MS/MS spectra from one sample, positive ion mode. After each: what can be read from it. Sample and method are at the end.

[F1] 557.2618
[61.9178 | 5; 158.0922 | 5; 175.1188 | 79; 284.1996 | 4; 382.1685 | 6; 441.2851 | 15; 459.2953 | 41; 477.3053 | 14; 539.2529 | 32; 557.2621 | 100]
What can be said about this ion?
Precursor loses H2O to 539.2529, SO3 to 477.3053. Small ions: 158.0922 C6H12N3O2+. Retention time: 9.1 min.

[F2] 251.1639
[71.0490 | 17 = C4H7O+; 119.0856 | 19 = C9H11+; 127.1116 | 32 = C8H15O+; 137.0960 | 41 = C9H13O+; 145.1009 | 20 = C11H13+; 155.1065 | 17 = C9H15O2+ loss of C6H8O; 163.1111 | 20 = C11H15O+ loss of C4H8O2; 187.1120 | 18 = C13H15O+ loss of C2H8O2; 205.1219 | 19 = C13H17O2+ loss of C2H6O; 215.1070 | 21; 223.1319 | 20 = C13H19O3+ loss of C2H4; 233.1172 | 43; 233.1530 | 100 = C15H21O2+ loss of H2O; 251.1619 | 25 = C15H23O3+ precursor]
Best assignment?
C15H23O3+; most likely C15H22O3 as [M+H]+. No structure assigned. Estimated probability 0.84. Retention time: 9.1 min.

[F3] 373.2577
[71.0492 | 41 = C4H7O+; 81.0697 | 51 = C6H9+; 107.0854 | 39 = C8H11+; 109.0648 | 80 = C7H9O+; 121.0646 | 46 = C8H9O+; 121.1011 | 49 = C9H13+; 155.1071 | 52 = C9H15O2+; 161.0960 | 44 = C11H13O+; 165.1272 | 39 = C11H17O+; 252.1462 | 43; 273.2203 | 39 = C19H29O+; 301.2155 | 61 = C20H29O2+ loss of H8O4; 337.1784 | 56; 355.1889 | 100]
Which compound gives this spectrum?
Best ion formula, uncertain: C20H37O6+. Another ion of the same compound would help confirm this. Estimated probability 0.90. Retention time: 9.1 min.

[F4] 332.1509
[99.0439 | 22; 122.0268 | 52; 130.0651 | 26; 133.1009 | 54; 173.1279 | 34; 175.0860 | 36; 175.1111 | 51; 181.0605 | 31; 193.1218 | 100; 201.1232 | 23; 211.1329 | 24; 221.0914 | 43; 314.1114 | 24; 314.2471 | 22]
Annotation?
Small ions: 133.1009 C10H13+, 130.0651 C9H8N+, 99.0439 C5H7O2+. Commonly read as 130.0651 (indole methylene), though other structures fit. Retention time: 9.1 min.

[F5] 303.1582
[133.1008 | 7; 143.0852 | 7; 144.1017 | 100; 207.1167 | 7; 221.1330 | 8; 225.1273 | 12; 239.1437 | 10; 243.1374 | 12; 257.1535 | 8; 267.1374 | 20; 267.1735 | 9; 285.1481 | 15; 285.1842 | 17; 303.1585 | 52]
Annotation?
The ion is C18H23O4+. Retention time: 9.1 min.

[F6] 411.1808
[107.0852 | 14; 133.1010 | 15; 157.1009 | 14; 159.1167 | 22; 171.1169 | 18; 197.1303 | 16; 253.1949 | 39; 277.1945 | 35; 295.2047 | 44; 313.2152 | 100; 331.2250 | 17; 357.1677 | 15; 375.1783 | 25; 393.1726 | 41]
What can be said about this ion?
Precursor loses SO3 to 331.2250. Small ions: 171.1169 C13H15+, 159.1167 C12H15+, 157.1009 C12H13+, 133.1010 C10H13+, 107.0852 C8H11+. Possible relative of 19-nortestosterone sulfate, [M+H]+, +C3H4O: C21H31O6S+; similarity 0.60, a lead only. Retention time: 9.1 min.

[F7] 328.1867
[60.0810 | 13 = C3H10N+; 70.0651 | 9 = C4H8N+; 72.0807 | 89 = C4H10N+; 85.0283 | 57 = C4H5O2+; 116.0705 | 100 = C5H10NO2+; 121.0647 | 10 = C8H9O+; 121.1010 | 23 = C9H13+; 149.0595 | 14 = C9H9O2+; 167.0700 | 13 = C9H11O3+; 167.1066 | 5 = C10H15O2+; 213.1236 | 10 = C10H17N2O3+; 215.1389 | 11 = C10H19N2O3+; 251.1277 | 15 = C14H19O4+ loss of CH7N3O; 269.1015 | 16]
What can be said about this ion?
Best ion formula, uncertain: C15H26N3O5+. Another ion of the same compound would help confirm this. Estimated probability 0.64. Retention time: 9.1 min.

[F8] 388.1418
[88.0392 | 28 = C3H6NO2+; 89.0596 | 40 = C4H9O2+; 116.0703 | 35 = C5H10NO2+; 122.0272 | 30 = C3H8NO2S+; 133.0857 | 42 = C6H13O3+; 185.0958 | 30 = C13H13O+; 189.0913 | 28 = C12H13O2+; 203.1064 | 43 = C13H15O2+; 209.1163 | 38 = C12H17O3+; 231.1010 | 60 = C14H15O3+; 267.1748 | 28; 272.0943 | 100 = C12H18NO4S+; 370.1278 | 30; 388.1375 | 49 = C17H26NO7S+ precursor]
Identity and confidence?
Best ion formula, uncertain: C17H26NO7S+. Estimated probability 0.59. Retention time: 9.1 min.

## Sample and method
Organism: Homo sapiens
Material: meconium
Method: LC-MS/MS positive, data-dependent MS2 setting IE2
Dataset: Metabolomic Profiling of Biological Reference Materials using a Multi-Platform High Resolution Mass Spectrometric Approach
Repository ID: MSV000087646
